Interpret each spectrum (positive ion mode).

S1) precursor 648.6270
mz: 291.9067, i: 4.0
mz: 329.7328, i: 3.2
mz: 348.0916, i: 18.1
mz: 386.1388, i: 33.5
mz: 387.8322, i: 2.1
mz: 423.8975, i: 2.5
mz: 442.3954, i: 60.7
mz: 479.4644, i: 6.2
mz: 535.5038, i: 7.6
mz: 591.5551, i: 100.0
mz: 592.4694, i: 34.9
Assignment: The ion is C42H82NO3+. A better scan would help confirm this. RT = 1466 s

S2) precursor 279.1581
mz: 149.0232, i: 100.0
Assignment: Likely formula C16H22O4 ([M+H]+, ion C16H23O4+). A better scan would help confirm this. Estimated probability 0.81. RT = 1471 s.
Peak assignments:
  149.0232 C8H5O3+
Candidates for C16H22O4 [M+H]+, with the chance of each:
  Dibutyl phthalate, CCCCOC(=O)c1ccccc1C(=O)OCCCC: 25%
  Diisobutyl phthalate, CC(C)COC(=O)c1ccccc1C(=O)OCC(C)C: 7%
  Octyl hydrogen phthalate, CCCCCCCCOC(=O)c1ccccc1C(=O)O: 5%
  other: 63%

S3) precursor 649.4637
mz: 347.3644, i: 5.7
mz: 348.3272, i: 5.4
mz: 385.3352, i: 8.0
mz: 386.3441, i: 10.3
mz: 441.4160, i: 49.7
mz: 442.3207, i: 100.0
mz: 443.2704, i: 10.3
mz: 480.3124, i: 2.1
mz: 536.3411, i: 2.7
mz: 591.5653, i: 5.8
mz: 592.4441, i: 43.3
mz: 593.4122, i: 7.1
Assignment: Tentative composition C42H64O3P+. What was isolated is the M+2 isotope of that ion. RT = 1475 s

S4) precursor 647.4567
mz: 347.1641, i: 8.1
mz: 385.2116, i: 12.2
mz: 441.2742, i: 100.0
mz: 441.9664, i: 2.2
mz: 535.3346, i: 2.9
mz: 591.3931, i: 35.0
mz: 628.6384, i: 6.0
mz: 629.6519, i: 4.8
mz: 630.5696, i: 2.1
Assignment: The ion is C42H64O3P+. A better scan would help confirm this. RT = 1480 s

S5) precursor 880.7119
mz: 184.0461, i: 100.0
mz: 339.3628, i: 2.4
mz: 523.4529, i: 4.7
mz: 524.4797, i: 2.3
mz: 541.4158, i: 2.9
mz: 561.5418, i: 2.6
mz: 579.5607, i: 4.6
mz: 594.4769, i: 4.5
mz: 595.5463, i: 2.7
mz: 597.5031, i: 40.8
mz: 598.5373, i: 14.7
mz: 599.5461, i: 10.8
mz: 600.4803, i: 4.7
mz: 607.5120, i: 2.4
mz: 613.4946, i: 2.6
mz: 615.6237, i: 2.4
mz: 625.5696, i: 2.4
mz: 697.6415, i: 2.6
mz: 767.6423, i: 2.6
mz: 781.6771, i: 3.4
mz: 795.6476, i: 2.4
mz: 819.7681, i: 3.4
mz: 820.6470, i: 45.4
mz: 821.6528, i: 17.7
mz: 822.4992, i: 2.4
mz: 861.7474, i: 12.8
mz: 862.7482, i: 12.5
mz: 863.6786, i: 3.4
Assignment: Tentative composition C52H99NO7P+. A better scan would help confirm this. RT = 1481 s

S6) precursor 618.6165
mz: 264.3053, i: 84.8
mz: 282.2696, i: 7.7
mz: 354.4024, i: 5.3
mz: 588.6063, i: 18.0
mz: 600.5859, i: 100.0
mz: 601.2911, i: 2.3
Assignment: Likely formula C41H81NO3 ([M+H-H2O]+, ion C41H80NO2+). Likely class: Sphingolipids. A better scan would help confirm this. Estimated probability 0.92. RT = 1484 s.
Peak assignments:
  588.6063 C40H78NO+ (loss of CH2O)
  600.5859 C41H76O2+•

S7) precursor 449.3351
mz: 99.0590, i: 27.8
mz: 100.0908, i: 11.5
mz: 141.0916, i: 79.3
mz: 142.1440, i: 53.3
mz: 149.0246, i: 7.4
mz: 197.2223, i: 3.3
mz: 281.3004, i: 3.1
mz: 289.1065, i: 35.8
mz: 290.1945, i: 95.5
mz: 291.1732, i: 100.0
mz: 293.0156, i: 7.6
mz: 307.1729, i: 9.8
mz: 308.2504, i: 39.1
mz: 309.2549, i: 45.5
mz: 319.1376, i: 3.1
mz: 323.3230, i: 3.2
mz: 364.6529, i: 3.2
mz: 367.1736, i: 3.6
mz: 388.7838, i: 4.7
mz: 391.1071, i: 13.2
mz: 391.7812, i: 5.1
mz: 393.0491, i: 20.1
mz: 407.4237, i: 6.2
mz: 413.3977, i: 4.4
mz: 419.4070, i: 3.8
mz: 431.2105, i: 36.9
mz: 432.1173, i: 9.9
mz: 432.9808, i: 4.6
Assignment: Tentative composition C26H45N2O4+. A better scan would help confirm this. RT = 1492 s

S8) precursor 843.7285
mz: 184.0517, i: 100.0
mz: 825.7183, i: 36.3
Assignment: A weak lead: SM 44:1;O2, C49H100N2O6P, [M]+. A better scan would help confirm this. Estimated probability 0.69. RT = 1493 s.
Peak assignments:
  825.7183 C49H98N2O5P+ (loss of H2O)

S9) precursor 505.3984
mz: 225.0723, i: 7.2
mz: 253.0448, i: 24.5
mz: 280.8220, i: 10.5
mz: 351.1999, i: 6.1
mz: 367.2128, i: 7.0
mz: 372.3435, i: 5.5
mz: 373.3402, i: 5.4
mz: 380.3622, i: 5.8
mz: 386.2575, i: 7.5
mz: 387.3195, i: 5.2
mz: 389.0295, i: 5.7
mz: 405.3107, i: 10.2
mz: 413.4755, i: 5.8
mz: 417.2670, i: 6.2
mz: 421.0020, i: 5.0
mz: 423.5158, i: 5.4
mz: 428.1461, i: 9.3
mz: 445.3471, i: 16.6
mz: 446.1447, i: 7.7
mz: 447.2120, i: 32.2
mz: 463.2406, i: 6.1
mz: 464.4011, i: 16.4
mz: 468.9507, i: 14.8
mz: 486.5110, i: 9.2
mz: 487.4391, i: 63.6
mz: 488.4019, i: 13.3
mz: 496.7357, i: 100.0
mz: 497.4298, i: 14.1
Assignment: Tentative composition C30H53N2O4+. A better scan would help confirm this. Some main peaks are unassigned, so the spectrum may be mixed. RT = 1494 s

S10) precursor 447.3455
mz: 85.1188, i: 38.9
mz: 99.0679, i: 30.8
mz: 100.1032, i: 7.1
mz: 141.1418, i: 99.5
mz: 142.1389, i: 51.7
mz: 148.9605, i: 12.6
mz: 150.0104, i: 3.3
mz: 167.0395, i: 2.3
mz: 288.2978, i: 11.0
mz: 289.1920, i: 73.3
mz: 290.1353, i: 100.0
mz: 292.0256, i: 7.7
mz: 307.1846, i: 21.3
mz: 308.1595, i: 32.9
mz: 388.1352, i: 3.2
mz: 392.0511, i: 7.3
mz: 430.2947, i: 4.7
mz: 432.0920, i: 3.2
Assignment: Tentative composition C28H47O4+. A better scan would help confirm this. Some main peaks are unassigned, so the spectrum may be mixed. RT = 1501 s

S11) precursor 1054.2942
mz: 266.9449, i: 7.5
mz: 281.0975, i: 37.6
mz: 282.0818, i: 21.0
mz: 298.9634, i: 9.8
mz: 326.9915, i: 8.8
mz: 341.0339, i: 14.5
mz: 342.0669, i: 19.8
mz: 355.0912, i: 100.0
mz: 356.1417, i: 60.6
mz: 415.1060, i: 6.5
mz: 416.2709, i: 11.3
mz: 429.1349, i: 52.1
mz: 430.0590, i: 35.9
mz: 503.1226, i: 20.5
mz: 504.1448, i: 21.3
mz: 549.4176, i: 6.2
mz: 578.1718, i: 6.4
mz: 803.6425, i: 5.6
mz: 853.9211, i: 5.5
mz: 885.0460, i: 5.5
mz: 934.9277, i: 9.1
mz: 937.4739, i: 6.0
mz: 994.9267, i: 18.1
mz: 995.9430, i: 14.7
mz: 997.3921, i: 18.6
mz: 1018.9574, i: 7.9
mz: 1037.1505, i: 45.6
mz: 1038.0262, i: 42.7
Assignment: Likely siloxane background ion. A better scan would help confirm this. Estimated probability 0.93. RT = 1503 s

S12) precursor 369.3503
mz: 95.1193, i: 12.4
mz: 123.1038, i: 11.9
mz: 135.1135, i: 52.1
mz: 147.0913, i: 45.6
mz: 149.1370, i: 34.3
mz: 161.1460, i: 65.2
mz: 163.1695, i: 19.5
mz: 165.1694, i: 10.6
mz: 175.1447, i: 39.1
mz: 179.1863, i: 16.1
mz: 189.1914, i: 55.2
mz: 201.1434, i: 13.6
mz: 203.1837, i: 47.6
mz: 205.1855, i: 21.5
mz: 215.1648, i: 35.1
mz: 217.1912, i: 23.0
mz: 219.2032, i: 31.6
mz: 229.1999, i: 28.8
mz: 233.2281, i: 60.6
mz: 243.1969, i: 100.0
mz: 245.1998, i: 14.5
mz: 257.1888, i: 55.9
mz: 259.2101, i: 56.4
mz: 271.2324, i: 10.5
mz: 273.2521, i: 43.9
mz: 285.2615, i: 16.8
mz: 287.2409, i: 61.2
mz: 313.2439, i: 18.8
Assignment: Tentative composition C27H45+. A better scan would help confirm this. Some main peaks are unassigned, so the spectrum may be mixed. RT = 1509 s

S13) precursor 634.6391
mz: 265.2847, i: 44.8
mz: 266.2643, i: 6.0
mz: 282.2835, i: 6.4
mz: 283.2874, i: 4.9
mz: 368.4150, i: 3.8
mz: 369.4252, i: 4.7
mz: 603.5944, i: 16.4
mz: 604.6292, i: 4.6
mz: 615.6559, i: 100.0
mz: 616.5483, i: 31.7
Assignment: Tentative composition C42H82NO2+. What was isolated is the M+2 isotope of that ion. RT = 1511 s

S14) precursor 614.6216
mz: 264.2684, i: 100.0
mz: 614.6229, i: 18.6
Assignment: Probably Cer 42:1;O2, C42H83NO3, as [M+H-2H2O]+. Estimated probability 0.88. RT = 1511 s.
Peak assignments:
  264.2684 C18H34N+
  614.6229 precursor

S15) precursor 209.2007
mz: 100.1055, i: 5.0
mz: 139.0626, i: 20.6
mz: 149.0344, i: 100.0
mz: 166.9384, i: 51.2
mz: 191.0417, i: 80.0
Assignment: The ion is C13H25N2+. A better scan would help confirm this. Some main peaks are unassigned, so the spectrum may be mixed. RT = 1518 s

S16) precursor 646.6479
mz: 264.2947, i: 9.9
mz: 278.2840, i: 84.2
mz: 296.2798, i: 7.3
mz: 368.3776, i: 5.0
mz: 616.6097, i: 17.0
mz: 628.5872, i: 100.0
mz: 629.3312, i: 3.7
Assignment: The ion is C43H84NO2+. A better scan would help confirm this. RT = 1522 s

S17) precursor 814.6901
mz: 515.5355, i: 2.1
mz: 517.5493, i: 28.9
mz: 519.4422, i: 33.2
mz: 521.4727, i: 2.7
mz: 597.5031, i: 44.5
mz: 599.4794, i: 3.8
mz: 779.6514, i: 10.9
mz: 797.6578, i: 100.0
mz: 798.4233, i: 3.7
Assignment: The ion is C51H92NO6+. A better scan would help confirm this. RT = 1530 s

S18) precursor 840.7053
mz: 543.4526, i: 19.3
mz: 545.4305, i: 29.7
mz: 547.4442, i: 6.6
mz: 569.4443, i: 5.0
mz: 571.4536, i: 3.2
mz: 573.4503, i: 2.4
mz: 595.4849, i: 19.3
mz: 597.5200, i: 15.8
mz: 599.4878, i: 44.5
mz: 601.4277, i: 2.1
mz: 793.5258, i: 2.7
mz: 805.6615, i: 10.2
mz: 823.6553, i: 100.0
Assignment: Tentative composition C53H94NO6+. Some main peaks are unassigned, so the spectrum may be mixed. RT = 1542 s

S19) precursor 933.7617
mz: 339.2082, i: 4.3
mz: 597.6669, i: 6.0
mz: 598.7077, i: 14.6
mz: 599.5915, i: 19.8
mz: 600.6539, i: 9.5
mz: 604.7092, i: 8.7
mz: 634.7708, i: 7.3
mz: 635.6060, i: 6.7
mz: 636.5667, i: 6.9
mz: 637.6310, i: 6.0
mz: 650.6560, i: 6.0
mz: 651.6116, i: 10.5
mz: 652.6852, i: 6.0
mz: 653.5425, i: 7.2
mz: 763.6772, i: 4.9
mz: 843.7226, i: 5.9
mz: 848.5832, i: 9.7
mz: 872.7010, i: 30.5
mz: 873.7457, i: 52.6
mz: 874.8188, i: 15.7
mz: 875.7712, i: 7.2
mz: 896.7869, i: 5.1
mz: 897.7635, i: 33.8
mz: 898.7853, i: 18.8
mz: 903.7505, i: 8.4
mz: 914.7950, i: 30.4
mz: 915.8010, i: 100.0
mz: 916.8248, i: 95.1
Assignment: Tentative composition C59H101N2O6+. Another ion of the same compound would help confirm this. RT = 1549 s

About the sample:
Source: Homo sapiens
Sample: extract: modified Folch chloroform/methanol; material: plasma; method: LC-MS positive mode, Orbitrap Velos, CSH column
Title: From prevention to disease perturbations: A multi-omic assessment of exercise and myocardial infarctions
